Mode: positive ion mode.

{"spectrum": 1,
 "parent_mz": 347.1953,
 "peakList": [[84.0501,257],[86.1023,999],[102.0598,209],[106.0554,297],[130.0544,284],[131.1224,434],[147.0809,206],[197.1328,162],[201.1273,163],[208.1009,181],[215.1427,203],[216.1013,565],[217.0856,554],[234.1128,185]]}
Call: Ion C14H27N4O6+, likely [M+H]+ of C14H26N4O6; structure open. Some main peaks are unassigned, so the spectrum may be mixed. Retention time: 0.9 min.

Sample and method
Species: Staphylococcus aureus
Mass spectrometer: maXis
Preparation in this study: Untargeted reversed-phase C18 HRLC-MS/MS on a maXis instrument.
Sample metadata: method: RP-C18 untargeted LC-MS/MS, maXis; medium: RPMI
Title: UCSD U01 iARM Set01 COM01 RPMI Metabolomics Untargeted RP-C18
